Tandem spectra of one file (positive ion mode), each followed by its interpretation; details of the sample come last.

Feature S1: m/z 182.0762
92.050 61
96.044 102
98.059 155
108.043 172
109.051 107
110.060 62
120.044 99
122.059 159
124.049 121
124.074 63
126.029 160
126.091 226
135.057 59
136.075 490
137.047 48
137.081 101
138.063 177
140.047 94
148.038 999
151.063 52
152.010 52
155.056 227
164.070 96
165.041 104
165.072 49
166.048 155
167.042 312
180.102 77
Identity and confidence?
Small ions: 126.091 C7H12NO+. It comes off at 0.4 min.

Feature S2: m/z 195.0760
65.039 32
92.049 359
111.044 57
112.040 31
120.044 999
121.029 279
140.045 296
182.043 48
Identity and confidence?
Likely 4-Aminohippuric acid, Nc1ccc(C(=O)NCC(=O)O)cc1 (C9H10N2O3, [M+H]+). Class: Benzene and substituted derivatives. (p = 0.79). It comes off at 0.8 min.
Structure candidates for C9H10N2O3 [M+H]+, most likely first: 4-Aminohippuric acid, Nc1ccc(C(=O)NCC(=O)O)cc1, p=79%; something else, p=21%
Fragment ions: m/z 121.029 C7H5O2+ loss of C2H6N2O; m/z 120.044 C7H6NO+ (*C(=O)c1ccc(N)cc1); m/z 111.044 C6H7O2+ loss of C3H4N2O; m/z 92.049 C6H6N+ (*c1ccc(N)cc1)

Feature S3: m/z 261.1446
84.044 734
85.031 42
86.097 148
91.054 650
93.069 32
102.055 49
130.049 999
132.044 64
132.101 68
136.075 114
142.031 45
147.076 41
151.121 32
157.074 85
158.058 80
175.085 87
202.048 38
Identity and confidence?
Best ion formula, uncertain: C11H21N2O5+. This ion alone may not settle the call. (p = 0.71). It comes off at 0.9 min.
Fragment ions: m/z 147.076 C5H11N2O3+; m/z 136.075 C8H10NO+; m/z 132.101 C6H14NO2+; m/z 132.044 C8H6NO+; m/z 130.049 C5H8NO3+; m/z 102.055 C4H8NO2+; m/z 91.054 C7H7+; m/z 84.044 C4H6NO+

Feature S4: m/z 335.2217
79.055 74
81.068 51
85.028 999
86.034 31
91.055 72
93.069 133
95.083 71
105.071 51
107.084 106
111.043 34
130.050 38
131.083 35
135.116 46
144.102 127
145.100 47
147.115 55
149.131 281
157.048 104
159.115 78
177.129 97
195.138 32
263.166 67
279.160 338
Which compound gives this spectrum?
Best ion formula, uncertain: C20H31O4+. This spectrum alone may not be enough to confirm it. (p = 0.59). It comes off at 4.5 min.
Fragment ions: m/z 145.100 C11H13+; m/z 135.116 C10H15+; m/z 107.084 C8H11+; m/z 105.071 C8H9+; m/z 93.069 C7H9+; m/z 85.028 C4H5O2+; m/z 79.055 C6H7+

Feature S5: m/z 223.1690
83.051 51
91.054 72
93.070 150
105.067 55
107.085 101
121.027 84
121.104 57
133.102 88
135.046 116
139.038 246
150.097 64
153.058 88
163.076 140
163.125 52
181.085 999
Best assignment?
Small ions: 107.085 C8H11+, 93.070 C7H9+, 91.054 C7H7+. It comes off at 4.6 min.

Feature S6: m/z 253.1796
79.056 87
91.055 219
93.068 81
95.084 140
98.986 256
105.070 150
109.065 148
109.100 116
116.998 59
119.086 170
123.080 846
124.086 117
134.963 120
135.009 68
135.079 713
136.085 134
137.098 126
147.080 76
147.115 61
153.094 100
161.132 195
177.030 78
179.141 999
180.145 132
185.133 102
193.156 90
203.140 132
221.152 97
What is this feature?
Best ion formula, uncertain: C15H25O3+. This spectrum alone may not be enough to confirm it. (p = 0.76). It comes off at 5.7 min.
Fragment ions: m/z 161.132 C12H17+ loss of C3H8O3; m/z 135.079 C9H11O+; m/z 123.080 C8H11O+; m/z 119.086 C9H11+; m/z 109.100 C8H13+; m/z 109.065 C7H9O+; m/z 105.070 C8H9+; m/z 91.055 C7H7+

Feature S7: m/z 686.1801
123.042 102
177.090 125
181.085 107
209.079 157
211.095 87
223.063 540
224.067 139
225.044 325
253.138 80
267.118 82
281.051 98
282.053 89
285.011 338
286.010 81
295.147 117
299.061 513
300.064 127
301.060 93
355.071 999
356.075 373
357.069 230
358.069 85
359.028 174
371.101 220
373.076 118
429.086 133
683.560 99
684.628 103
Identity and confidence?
Reads as siloxane background ion. (p = 0.95). It comes off at 10.0 min.

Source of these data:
Source: Homo sapiens
Mass spectrometer: maXis
Material: urine
Treatment: storage in freezer for 1 month
Project: Urine Storage Study 5.16.22
Repository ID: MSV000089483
